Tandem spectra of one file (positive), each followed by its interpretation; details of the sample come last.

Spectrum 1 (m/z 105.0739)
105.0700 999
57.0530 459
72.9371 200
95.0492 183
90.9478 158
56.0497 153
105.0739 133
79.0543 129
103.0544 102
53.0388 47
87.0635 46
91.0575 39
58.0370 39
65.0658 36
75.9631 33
Ion formula C4H10NO2+; adduct and structure open. The selected precursor is its M+1 isotope peak. Observed at 63 s.

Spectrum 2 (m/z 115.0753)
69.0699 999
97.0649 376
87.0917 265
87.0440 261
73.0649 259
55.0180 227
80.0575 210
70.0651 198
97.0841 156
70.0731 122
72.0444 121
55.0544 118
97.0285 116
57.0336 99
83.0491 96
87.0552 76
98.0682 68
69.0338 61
Neutral losses: H2O to 97.0649, C2H4 to 87.0440, C2H2O to 73.0649, CH2O2 to 69.0699. Small ions: 87.0552 C3H7N2O+, 87.0440 C4H7O2+, 72.0444 C3H6NO+, 70.0651 C4H8N+, 69.0699 C5H9+, 57.0336 C3H5O+, 55.0544 C4H7+, 55.0180 C3H3O+. Commonly read as 70.0651 (proline immonium), though other structures fit. Observed at 245 s.

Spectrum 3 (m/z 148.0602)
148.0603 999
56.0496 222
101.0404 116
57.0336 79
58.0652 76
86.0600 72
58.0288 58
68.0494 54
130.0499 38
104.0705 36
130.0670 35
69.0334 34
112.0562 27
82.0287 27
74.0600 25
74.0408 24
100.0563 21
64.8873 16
Likely formula C5H9NO4 ([M+H]+, ion C5H10NO4+). Estimated probability 0.85. Observed at 247 s.
Possible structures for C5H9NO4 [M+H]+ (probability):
0.05 4,4-bis(hydroxymethyl)-1,3-oxazolidin-2-one, O=C1NC(CO)(CO)CO1
0.04 5-[(1R)-1,2-dihydroxyethyl]-1,3-oxazolidin-2-one, O=C1NCC(C(O)CO)O1
0.04 4,5-bis(hydroxymethyl)-1,3-oxazolidin-2-one, O=C1NC(CO)C(CO)O1
0.03 5,5-bis(hydroxymethyl)-1,3-oxazolidin-2-one, O=C1NCC(CO)(CO)O1
0.84 not listed
Assigned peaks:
56.0496 = C3H6N+
57.0336 = C3H5O+
58.0288 = C2H4NO+
58.0652 = C3H8N+
68.0494 = C4H6N+
69.0334 = C4H5O+
74.0600 = C3H8NO+
82.0287 = C4H4NO+
86.0600 = C4H8NO+
104.0705 = C4H10NO2+
130.0499 = C5H8NO3+
148.0603 = precursor

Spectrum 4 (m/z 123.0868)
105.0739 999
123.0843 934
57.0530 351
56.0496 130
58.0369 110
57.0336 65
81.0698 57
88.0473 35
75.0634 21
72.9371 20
Unknown. Observed at 301 s.

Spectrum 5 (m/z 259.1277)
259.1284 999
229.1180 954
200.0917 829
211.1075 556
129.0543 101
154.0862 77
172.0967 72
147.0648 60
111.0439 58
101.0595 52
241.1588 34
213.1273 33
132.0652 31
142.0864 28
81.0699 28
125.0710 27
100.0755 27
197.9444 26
Tentative composition C11H19N2O5+. Estimated probability 0.83. Observed at 420 s.
Assigned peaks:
101.0595 = C5H9O2+
111.0439 = C6H7O2+
129.0543 = C6H9O3+
147.0648 = C6H11O4+
154.0862 = C8H12NO2+
172.0967 = C8H14NO3+
200.0917 = C9H14NO4+
211.1075 = C10H15N2O3+
229.1180 = C10H17N2O4+
259.1284 = precursor

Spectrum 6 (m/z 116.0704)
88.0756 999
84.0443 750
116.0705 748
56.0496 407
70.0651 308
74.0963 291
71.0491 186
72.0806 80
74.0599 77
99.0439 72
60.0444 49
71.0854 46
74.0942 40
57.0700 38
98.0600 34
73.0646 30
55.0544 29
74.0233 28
Likely formula C5H9NO2 ([M+H]+, ion C5H10NO2+). Estimated probability 0.90. Observed at 426 s.
Assigned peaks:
56.0496 = C3H6N+
60.0444 = C2H6NO+
70.0651 = C4H8N+
71.0491 = C4H7O+
72.0806 = C4H10N+
74.0599 = C3H8NO+
84.0443 = C4H6NO+
88.0756 = C4H10NO+
99.0439 = C5H7O2+
116.0705 = precursor

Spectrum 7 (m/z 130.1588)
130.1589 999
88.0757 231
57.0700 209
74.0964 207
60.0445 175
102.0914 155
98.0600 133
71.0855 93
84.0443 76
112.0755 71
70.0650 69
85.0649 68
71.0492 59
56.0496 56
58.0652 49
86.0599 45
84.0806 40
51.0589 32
Ion formula C8H20N+; adduct and structure open. Observed at 832 s.

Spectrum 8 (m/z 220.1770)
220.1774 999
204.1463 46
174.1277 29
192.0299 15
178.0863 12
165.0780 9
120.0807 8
No confident match or formula. Observed at 922 s.

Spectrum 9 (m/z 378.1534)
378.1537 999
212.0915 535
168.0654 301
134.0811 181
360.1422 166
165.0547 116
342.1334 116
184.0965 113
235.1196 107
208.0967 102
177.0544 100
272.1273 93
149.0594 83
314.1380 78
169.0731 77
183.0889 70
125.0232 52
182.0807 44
Tentative composition C19H24NO7+. Estimated probability 0.63. Observed at 1101 s.
Assigned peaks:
125.0232 = C6H5O3+
134.0811 = C5H12NO3+
149.0594 = C9H9O2+
165.0547 = C9H9O3+
168.0654 = C8H10NO3+
169.0731 = C8H11NO3+•
177.0544 = C10H9O3+
182.0807 = C9H12NO3+
183.0889 = C9H13NO3+•
184.0965 = C9H14NO3+
208.0967 = C11H14NO3+
212.0915 = C10H14NO4+
235.1196 = C13H17NO3+•
272.1273 = C16H18NO3+
314.1380 = C18H20NO4+
342.1334 = C19H20NO5+
360.1422 = C19H22NO6+
378.1537 = precursor

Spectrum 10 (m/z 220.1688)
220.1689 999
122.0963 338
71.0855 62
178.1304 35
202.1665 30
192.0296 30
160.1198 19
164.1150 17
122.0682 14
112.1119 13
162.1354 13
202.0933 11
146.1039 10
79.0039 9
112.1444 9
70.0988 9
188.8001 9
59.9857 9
Small ions: 122.0963 C8H12N+, 71.0855 C5H11+. Tentative formulas, best first: C14H22NO+ (36% of fragment height). Observed at 1108 s.

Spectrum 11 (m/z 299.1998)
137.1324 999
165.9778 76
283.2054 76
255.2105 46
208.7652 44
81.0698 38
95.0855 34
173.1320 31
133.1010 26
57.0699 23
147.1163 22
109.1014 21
Likely formula C20H26O2 ([M+H]+, ion C20H27O2+). Estimated probability 0.75. Observed at 1184 s.
Possible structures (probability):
0.14 C=Cc1ccc(CC(=O)OC23CCCCC2CCCC3)cc1 as [M+H]+
0.11 (4-prop-2-enylphenyl) 4-but-3-enylcyclohexane-1-carboxylate, C=CCCC1CCC(C(=O)Oc2ccc(CC=C)cc2)CC1 as [M+H]+
0.11 C=C1CCC2C(C)(C)CCCC2(C)C1C=CC1=CC(=O)OC1O as [M+H-H2O]+
0.11 CCC(C)(C1Oc2ccccc2C1=O)C1(C)CCCC=C1C as [M+H]+
0.04 C=C(OC(=O)CC1CC2CCC1(C)C2(C)C)c1ccccc1 as [M+H]+
0.49 not listed
Assigned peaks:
137.1324 = C10H17+
255.2105 = C19H27+

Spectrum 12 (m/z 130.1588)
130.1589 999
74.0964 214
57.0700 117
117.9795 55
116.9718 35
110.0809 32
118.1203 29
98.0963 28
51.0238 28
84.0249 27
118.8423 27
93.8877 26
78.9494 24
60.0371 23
Ion formula C8H20N+; adduct and structure open. Observed at 1401 s.

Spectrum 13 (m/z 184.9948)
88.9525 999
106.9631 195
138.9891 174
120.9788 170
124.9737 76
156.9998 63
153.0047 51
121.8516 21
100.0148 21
Likely inorganic or metal-containing ion. Estimated probability 0.80. Observed at 1501 s.

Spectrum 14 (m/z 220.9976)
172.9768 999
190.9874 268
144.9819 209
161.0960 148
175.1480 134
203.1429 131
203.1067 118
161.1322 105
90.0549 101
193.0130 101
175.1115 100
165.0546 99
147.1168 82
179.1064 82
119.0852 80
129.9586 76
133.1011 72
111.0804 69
Neutral losses: CH2O to 190.9874. Observed at 1618 s.

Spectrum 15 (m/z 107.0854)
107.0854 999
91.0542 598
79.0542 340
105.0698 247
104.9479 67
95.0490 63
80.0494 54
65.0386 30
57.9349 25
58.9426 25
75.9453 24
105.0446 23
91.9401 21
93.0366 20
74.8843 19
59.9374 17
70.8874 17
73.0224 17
Tentative composition C8H11+. Possibly formed in the source. Estimated probability 0.89. Observed at 1786 s.
Assigned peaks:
65.0386 = C5H5+
79.0542 = C6H7+
91.0542 = C7H7+
107.0854 = precursor

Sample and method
MS platform: Q Exactive HF
Extract: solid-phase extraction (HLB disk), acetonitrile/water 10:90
Method: LC-HRMS Q Exactive HF, positive mode
Setting: river, Luxembourg monitoring
Material: river surface water
Study: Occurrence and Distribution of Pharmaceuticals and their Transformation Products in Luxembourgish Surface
